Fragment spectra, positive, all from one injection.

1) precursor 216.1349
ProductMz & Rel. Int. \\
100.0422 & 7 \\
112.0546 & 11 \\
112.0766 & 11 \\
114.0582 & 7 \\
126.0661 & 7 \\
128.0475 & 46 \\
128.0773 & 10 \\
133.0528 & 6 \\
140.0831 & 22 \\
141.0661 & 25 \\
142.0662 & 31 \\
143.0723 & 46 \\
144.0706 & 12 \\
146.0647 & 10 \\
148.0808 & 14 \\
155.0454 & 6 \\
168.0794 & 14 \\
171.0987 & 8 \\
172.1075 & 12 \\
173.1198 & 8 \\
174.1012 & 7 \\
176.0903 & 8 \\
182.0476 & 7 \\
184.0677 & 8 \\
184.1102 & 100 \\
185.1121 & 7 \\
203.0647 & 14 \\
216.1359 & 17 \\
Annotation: Precursor loses CH4O to 184.1102. Observed at 1.1 min.

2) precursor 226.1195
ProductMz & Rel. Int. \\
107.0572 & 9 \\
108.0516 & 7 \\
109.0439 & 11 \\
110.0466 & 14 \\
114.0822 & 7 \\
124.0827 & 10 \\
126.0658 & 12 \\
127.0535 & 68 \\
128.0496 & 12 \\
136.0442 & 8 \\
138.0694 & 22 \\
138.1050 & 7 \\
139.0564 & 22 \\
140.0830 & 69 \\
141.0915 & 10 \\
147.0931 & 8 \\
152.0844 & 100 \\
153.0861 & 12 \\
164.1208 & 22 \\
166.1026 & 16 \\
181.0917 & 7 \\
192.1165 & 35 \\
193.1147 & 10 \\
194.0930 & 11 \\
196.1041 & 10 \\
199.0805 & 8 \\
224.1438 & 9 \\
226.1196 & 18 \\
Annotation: Precursor loses CH4O to 194.0930. Formula candidates: C8H21NO4P+ 0.19. Observed at 1.3 min.

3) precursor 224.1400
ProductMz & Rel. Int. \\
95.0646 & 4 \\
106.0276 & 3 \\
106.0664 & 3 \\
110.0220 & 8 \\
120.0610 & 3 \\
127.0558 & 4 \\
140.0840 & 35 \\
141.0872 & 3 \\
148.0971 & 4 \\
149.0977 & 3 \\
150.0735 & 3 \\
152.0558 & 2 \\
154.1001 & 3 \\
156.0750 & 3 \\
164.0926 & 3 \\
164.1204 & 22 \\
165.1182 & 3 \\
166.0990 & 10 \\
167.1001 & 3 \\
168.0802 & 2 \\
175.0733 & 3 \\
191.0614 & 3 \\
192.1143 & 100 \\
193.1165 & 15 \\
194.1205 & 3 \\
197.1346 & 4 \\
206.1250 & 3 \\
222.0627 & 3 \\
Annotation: Precursor loses CH4O to 192.1143, C2H4O2 to 164.1204. Observed at 2.4 min.

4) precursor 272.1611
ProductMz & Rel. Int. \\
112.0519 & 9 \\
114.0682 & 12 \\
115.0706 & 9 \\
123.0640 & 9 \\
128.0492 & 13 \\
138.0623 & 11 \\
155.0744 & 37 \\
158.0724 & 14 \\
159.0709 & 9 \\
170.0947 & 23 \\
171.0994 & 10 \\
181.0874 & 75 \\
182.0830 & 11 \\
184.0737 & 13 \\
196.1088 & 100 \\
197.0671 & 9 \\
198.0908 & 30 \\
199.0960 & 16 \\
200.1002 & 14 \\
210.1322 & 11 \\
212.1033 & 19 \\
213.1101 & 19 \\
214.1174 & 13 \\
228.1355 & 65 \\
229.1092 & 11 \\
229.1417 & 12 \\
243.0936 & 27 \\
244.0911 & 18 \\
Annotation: Formula candidates: C12H22N3O4+ 0.08. Observed at 2.4 min.

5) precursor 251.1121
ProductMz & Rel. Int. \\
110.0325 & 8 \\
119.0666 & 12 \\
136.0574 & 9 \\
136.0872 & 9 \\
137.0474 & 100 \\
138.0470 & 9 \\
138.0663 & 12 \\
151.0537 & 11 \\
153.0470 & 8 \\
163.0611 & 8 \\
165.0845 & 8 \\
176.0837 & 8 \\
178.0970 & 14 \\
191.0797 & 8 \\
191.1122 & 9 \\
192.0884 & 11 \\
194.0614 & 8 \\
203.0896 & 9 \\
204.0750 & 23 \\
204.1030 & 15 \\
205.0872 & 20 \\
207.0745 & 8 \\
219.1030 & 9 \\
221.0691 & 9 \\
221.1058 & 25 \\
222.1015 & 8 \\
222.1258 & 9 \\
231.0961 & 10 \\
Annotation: Formula candidates: C11H23O2S2+ 0.11; C11H15N4O3+ 0.08. Observed at 2.6 min.

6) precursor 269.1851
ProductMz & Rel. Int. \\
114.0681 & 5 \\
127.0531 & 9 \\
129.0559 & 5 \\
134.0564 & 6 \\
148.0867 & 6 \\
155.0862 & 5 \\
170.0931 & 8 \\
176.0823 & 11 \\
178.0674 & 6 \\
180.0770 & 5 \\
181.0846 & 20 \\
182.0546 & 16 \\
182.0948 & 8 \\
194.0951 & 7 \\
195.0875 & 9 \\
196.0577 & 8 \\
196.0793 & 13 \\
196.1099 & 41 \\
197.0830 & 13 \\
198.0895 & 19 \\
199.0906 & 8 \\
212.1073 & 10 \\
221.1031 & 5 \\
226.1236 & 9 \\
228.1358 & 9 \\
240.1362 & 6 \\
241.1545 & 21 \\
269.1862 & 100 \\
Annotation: Precursor loses C2H4 to 241.1545. Formula candidates: C14H25N2O3+ 0.13. Observed at 2.6 min.

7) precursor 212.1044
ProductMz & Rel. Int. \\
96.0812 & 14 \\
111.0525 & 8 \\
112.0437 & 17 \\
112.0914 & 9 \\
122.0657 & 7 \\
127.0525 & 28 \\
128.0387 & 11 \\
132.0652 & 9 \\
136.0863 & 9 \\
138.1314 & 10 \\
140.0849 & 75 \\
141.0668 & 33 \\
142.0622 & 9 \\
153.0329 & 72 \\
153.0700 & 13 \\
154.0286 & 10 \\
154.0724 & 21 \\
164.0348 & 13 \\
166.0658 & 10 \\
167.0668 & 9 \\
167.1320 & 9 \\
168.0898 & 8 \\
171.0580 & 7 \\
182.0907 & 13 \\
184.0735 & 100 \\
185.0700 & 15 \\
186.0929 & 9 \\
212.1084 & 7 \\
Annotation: Precursor loses C2H4 to 184.0735, C3H9N to 153.0329. By mass alone: 132.0652 C5H10NO3+. Formula candidates: C7H19NO4P+ 0.34. Observed at 2.7 min.

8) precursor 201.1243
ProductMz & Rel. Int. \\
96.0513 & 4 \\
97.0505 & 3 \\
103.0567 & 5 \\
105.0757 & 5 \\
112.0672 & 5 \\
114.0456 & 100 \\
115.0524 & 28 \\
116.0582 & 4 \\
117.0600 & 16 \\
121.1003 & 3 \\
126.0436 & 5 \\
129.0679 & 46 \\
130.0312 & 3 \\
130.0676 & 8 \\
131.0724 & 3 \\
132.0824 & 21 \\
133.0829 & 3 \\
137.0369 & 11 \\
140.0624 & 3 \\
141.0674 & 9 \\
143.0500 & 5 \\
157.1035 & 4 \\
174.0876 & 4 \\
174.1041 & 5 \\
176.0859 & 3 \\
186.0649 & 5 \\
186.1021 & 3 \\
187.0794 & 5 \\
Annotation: Formula candidates: C9H17N2O3+ 0.12. Observed at 2.7 min.

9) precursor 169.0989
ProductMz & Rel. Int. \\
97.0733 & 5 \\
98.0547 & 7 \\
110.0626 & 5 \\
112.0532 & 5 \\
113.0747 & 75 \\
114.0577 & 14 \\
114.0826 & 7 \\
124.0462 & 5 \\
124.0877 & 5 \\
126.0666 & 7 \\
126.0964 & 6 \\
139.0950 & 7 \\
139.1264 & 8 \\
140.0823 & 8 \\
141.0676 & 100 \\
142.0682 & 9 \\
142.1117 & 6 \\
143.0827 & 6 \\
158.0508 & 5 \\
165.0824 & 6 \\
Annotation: Tentative composition C13H13+. Possibly formed in the source. Much of the strong signal is not assigned to this ion. Observed at 2.9 min.

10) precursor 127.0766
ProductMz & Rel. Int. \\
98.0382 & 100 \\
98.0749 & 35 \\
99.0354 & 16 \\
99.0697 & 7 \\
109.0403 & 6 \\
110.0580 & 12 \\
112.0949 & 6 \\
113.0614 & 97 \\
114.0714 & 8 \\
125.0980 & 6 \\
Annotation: By mass alone: 113.0614 C6H9O2+. Observed at 3.1 min.

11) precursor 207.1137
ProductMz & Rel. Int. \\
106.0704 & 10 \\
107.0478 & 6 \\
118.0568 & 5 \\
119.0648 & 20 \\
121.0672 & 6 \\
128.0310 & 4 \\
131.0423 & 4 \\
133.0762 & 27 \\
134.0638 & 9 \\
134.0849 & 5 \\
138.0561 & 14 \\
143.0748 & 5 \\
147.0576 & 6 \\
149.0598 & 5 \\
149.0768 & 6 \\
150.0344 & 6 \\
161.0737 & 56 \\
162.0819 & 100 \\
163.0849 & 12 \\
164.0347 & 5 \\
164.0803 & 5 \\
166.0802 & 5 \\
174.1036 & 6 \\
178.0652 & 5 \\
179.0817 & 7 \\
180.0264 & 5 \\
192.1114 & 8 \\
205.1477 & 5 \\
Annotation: Precursor loses C2H6O to 161.0737. Formula candidates: C9H20O3P+ 0.08. Observed at 3.2 min.

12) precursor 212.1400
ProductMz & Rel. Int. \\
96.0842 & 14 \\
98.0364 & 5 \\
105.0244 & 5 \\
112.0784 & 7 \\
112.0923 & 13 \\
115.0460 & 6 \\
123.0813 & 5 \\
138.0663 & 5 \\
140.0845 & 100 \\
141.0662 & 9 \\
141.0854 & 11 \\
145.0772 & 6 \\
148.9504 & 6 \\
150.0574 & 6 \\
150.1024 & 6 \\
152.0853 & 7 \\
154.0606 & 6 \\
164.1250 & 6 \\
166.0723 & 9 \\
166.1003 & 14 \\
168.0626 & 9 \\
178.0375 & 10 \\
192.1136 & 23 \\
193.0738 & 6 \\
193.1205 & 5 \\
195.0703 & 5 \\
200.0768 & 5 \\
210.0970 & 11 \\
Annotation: Precursor loses C2H6O to 166.1003. Formula candidates: C8H23NO3P+ 0.09. Observed at 3.3 min.

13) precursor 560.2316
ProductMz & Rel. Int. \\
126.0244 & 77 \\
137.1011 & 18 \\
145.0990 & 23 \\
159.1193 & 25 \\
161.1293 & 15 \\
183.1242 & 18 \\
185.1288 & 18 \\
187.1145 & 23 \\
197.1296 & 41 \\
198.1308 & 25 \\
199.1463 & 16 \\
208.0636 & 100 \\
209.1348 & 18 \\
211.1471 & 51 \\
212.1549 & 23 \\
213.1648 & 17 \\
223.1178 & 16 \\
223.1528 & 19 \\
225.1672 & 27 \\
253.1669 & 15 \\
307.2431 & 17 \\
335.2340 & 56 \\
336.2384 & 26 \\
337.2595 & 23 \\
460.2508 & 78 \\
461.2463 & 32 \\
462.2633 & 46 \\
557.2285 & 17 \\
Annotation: Tentative composition C26H42NO8S2+. This scan alone may not settle the call. Observed at 3.3 min.
Assigned peaks: 159.1193: C9H19S+ | 187.1145: C10H19OS+ | 198.1308: C11H20NS+ | 208.0636: C7H14NO4S+ | 211.1471: C16H19+ | 213.1648: C16H21+ | 225.1672: C14H25S+ | 253.1669: C11H25O6+ | 307.2431: C23H31+ | 460.2508: C26H38NO4S+

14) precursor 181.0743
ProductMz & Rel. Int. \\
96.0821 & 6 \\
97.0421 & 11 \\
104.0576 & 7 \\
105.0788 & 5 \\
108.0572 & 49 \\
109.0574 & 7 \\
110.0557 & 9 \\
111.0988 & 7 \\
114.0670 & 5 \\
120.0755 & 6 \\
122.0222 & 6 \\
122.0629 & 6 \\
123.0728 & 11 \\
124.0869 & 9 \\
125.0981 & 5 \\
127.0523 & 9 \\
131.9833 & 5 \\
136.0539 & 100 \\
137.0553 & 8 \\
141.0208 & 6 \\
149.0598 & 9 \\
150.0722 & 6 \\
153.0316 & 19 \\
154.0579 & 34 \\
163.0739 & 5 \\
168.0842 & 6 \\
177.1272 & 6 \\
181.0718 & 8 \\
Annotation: Precursor loses CH3NO to 136.0539. Observed at 3.3 min.

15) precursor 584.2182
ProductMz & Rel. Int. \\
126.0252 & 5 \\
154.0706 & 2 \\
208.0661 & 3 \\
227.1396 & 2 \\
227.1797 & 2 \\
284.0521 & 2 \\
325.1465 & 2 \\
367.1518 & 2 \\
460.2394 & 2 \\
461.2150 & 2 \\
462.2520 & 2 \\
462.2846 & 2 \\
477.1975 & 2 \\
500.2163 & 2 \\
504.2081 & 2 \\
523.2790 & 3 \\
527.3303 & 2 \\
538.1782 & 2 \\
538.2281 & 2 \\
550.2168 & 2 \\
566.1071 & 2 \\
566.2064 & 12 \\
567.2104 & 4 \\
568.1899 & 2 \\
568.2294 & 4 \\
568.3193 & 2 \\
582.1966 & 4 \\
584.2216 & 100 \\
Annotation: Precursor loses C2H6O to 538.1782. Formula candidates: C27H40NO9P2+ 0.12. Observed at 3.3 min.

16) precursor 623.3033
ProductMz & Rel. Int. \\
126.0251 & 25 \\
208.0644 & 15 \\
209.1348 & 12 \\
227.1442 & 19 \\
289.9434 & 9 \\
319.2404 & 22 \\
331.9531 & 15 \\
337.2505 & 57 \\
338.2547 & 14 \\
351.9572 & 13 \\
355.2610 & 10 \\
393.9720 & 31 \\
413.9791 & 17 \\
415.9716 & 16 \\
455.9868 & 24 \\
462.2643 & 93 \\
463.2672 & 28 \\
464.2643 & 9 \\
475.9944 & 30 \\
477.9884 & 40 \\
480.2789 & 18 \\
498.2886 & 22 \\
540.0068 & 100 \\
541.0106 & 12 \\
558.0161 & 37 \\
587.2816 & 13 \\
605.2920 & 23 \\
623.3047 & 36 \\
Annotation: Precursor loses H2O to 605.2920, 2 H2O to 587.2816. Observed at 3.4 min.

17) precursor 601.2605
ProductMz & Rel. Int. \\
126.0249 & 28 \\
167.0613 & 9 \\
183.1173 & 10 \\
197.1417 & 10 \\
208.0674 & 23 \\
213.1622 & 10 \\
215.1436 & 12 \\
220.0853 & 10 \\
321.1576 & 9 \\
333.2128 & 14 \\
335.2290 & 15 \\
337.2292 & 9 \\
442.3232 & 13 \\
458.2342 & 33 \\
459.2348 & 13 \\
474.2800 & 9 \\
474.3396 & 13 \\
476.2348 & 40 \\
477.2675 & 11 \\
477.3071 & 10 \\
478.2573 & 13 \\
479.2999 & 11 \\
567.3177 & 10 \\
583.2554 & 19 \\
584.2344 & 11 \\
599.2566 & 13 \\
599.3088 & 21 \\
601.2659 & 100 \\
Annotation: Precursor loses NH3 to 584.2344, H2O to 583.2554. Observed at 3.4 min.

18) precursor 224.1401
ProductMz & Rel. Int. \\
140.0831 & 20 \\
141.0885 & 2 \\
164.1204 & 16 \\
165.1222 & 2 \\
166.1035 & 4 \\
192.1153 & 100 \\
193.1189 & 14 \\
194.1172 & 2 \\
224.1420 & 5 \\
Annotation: Precursor loses CH4O to 192.1153, C2H4O2 to 164.1204. Formula candidates: C11H18N3O2+ 0.17. Observed at 3.5 min.

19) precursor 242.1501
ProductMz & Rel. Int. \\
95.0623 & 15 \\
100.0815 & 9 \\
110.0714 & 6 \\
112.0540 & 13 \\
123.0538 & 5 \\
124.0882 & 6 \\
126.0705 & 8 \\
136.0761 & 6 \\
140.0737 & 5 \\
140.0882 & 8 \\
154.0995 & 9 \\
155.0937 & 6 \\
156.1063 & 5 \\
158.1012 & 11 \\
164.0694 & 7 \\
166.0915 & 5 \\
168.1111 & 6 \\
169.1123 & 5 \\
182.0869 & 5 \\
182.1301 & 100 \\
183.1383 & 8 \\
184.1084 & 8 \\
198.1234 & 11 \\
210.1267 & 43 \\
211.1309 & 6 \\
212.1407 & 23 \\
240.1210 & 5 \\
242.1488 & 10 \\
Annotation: Precursor loses CH2O to 212.1407, CH4O to 210.1267, C2H4O2 to 182.1301. By mass alone: 95.0623 C5H7N2+. Observed at 3.6 min.

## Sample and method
Source given for the study: animalia
MS platform: maXis
Preparation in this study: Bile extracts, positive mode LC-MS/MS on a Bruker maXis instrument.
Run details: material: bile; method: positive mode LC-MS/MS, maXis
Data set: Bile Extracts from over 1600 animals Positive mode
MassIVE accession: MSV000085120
